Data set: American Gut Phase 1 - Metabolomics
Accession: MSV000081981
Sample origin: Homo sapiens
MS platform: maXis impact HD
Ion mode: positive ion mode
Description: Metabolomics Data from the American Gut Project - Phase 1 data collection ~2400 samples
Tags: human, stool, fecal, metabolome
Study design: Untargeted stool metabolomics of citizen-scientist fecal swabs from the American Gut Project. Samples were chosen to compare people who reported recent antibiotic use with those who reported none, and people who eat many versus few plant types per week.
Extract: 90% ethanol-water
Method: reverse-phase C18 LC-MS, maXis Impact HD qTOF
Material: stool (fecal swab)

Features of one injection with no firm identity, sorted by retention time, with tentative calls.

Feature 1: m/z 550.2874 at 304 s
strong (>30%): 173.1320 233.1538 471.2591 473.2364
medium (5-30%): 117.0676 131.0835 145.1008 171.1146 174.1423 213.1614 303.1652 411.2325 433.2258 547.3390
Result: Tentative composition C25H44NO12+.
Annotated peaks: 145.1008 = C11H13+; 173.1320 = C13H17+; 233.1538 = C15H21O2+; 433.2258 = C17H37O12+; 471.2591 = C24H39O9+ (loss of CH5NO3); 473.2364 = C23H37O10+ (loss of C2H7NO2)

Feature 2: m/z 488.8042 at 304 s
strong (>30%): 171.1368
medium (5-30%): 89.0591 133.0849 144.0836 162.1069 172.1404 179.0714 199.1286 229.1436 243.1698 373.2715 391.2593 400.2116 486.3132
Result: Fragments with one fitting formula: 89.0591 C4H9O2+.

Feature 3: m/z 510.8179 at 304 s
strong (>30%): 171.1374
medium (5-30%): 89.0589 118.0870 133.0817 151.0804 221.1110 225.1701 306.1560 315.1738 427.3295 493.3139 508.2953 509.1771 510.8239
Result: Fragments with one fitting formula: 118.0870 C5H12NO2+, 89.0589 C4H9O2+. Possible markers: 89.0589 (polyethylene glycol unit).

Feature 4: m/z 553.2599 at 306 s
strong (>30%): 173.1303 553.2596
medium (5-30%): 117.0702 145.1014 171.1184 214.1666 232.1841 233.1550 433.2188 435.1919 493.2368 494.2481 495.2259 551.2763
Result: Composition C26H42NaO11+; not identified further. A better scan would help confirm this.

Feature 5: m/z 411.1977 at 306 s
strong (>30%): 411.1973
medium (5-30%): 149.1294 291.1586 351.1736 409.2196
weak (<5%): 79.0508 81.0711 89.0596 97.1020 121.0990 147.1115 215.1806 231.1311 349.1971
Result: Composition C19H32NaO8+; not identified further. A better scan would help confirm this.

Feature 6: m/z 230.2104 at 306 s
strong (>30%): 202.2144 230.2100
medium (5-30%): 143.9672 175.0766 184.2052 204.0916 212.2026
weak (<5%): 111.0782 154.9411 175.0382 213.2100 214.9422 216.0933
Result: Composition C13H28NO2+; not identified further. A better scan would help confirm this.

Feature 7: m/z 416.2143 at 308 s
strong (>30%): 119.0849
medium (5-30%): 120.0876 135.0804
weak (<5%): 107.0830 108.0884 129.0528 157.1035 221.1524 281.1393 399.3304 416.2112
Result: Fragments with one fitting formula: 135.0804 C9H11O+, 119.0849 C9H11+.

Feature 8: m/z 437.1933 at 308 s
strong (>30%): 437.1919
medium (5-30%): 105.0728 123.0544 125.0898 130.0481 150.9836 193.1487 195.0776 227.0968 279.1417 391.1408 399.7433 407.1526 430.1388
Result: Tentative composition C24H30NaO6+. A better scan would help confirm this.

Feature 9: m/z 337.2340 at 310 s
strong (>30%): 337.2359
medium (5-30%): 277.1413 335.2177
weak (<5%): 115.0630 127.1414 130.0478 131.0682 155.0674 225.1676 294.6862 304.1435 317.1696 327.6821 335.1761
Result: Tentative composition C18H34NaO4+. A better scan would help confirm this.

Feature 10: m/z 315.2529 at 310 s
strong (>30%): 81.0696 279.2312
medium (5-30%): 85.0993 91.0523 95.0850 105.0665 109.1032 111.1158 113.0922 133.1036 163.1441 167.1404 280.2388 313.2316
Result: Composition C18H35O4+; not identified further. Some main peaks are unassigned, so the spectrum may be mixed.

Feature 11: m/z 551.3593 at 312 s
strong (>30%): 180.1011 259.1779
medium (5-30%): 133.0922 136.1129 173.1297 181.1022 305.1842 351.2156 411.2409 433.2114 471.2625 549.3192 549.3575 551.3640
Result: Tentative composition C32H47N4O4+.
Annotated peaks: 180.1011 = C10H14NO2+; 305.1842 = C17H25N2O3+; 351.2156 = C21H27N4O+; 411.2409 = C25H33NO4+•

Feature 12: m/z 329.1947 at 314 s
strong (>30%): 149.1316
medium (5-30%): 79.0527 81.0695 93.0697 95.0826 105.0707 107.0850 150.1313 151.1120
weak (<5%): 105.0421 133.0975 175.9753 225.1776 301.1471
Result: C17H29O6+; most likely C17H28O6 as [M+H]+. No structure assigned. Class: Carboxylic acids and derivatives.
Annotated peaks: 81.0695 = C6H9+; 93.0697 = C7H9+; 105.0707 = C8H9+; 107.0850 = C8H11+; 149.1316 = C11H17+; 151.1120 = C10H15O+

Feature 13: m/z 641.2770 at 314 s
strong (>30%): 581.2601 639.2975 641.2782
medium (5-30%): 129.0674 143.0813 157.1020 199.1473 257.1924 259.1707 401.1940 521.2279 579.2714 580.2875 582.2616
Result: Tentative composition C29H46NaO14+. A better scan would help confirm this.

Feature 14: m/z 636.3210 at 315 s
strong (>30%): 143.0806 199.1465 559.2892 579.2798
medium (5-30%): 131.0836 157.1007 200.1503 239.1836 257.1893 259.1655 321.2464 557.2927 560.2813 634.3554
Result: Tentative composition C29H50NO14+. Another ion of the same compound would help confirm this.

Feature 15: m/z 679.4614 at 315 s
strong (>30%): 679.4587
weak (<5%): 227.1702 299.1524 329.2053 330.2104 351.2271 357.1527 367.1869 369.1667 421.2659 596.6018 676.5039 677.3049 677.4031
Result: Tentative composition C33H68NaO12+. Another ion of the same compound would help confirm this.

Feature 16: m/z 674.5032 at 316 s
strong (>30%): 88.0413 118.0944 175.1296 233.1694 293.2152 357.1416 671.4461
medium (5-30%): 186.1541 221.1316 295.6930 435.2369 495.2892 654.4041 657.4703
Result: Tentative composition C33H72NO12+. A better scan would help confirm this.

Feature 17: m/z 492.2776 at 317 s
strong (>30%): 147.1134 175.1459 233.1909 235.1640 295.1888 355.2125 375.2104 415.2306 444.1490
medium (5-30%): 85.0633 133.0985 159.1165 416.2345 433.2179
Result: Tentative composition C23H42NO10+. A better scan would help confirm this.

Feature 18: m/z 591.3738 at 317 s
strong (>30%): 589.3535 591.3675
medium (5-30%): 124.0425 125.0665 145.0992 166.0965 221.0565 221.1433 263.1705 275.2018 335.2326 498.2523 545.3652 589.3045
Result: Neutral losses: CH2O2 to 545.3652. Fragments with one fitting formula: 166.0965 C8H12N3O+.

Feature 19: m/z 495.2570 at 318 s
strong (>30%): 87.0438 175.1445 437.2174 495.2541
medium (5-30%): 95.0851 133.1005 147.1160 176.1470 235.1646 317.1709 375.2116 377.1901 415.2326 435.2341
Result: Tentative composition C24H40NaO9+. A better scan would help confirm this.

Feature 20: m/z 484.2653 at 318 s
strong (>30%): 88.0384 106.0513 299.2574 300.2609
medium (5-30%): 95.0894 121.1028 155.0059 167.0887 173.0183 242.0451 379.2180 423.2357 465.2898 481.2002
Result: Probably LPS 15:0, C21H42NO9P, as [M+H]+.

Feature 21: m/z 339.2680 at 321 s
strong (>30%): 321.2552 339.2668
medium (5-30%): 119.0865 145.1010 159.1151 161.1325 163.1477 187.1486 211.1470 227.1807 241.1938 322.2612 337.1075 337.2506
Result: Tentative composition C24H35O+. A better scan would help confirm this.
Possible structures (probability): CC12CCC(O)CC1=CC(O)C1C2CCC2(C)C(C3=CCCC3)CCC12 as [M+H-H2O]+: 0.06; C=CC(=CC)C1=CCC2C3CC=C4CC(O)CCC4(C)C3CCC12C as [M+H]+: 0.06; not listed: 0.88
Annotated peaks: 145.1010 = C11H13+; 161.1325 = C12H17+; 163.1477 = C12H19+; 187.1486 = C14H19+; 211.1470 = C16H19+; 241.1938 = C18H25+ (loss of C6H10O); 321.2552 = C24H33+ (loss of H2O); 339.2668 = C24H35O+ precursor

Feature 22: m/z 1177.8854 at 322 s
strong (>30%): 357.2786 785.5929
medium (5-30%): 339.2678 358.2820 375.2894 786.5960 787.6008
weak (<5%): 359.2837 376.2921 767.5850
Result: Tentative composition C71H122N2O9P+. A better scan would help confirm this.
Annotated peaks: 339.2678 = C24H35O+; 357.2786 = C24H37O2+

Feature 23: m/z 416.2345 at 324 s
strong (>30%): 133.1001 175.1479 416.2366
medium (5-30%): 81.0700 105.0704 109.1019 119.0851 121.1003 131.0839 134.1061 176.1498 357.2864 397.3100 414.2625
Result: C23H34N3O2S+; most likely C23H33N3O2S as [M+H]+. No structure assigned.
Possible structures for C23H33N3O2S [M+H]+ (probability): Cc1cc(C(C)(C)C)cc(C)c1CN1CCN(c2ccc(S(N)(=O)=O)cc2)CC1: 0.53; not listed: 0.47
Annotated peaks: 81.0700 = C6H9+; 105.0704 = C8H9+; 109.1019 = C8H13+; 119.0851 = C9H11+; 121.1003 = C9H13+; 133.1001 = C10H13+; 175.1479 = C13H19+; 416.2366 = C23H34N3O2S+ precursor

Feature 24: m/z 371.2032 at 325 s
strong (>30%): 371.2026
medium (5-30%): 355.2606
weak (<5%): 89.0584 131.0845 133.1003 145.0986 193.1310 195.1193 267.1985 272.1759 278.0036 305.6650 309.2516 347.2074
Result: Fragments with one fitting formula: 133.1003 C10H13+, 131.0845 C10H11+.

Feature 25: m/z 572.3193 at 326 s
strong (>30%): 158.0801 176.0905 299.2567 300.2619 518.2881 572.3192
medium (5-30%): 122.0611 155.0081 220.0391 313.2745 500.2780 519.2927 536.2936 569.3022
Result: Neutral losses: 3 H2O to 518.2881.

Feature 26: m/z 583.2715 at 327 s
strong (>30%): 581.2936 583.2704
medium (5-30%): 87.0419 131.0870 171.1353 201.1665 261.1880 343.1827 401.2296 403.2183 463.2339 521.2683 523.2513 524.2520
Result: Tentative composition C27H44NaO12+. A better scan would help confirm this.

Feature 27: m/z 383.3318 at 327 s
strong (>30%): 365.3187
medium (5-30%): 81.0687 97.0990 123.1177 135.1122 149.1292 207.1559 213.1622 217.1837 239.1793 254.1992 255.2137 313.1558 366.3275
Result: Tentative composition C27H43O+. Class: Steroids and steroid derivatives.
Possible structures (probability): 7-dehydrodesmosterol, CC(C)=CCCC(C)C1CCC2C3=CC=C4CC(O)CCC4(C)C3CCC21C as [M+H]+: 0.32; CC(CCCC(C)C)=C1CCC2C3=CC=C4CC(O)CCC4(C)C3CCC12C as [M+H]+: 0.08; CC(C)=CCCC(C)C1CCC2C3CC=C4C5C(O)CCC4(C)C3C5CC12C as [M+H]+: 0.07; cholesta-5,7-dien-3beta,24S-diol, CC(C)C(O)CCC(C)C1CCC2C3=CC=C4CC(O)CCC4(C)C3CCC21C as [M+H-H2O]+: 0.05; cholesta-5,7-dien-3beta,25-diol, CC(CCCC(C)(C)O)C1CCC2C3=CC=C4CC(O)CCC4(C)C3CCC21C as [M+H-H2O]+: 0.04; not listed: 0.44
Annotated peaks: 213.1622 = C16H21+; 239.1793 = C18H23+; 365.3187 = C27H41+ (loss of H2O); 366.3275 = C27H42+•

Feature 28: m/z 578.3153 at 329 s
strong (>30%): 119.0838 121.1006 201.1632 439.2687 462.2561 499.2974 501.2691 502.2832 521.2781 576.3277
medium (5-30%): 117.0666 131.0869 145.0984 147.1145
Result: Tentative composition C27H48NO12+. A better scan would help confirm this.
Annotated peaks: 121.1006 = C9H13+; 201.1632 = C15H21+; 439.2687 = C24H39O7+; 462.2561 = C18H40NO12+; 501.2691 = C25H41O10+ (loss of C2H7NO2); 502.2832 = C21H44NO12+ (loss of C6H4)

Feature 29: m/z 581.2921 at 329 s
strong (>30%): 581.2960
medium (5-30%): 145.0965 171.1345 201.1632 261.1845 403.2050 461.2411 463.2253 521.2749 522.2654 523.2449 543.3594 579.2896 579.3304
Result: Tentative composition C30H45O11+. A better scan would help confirm this.
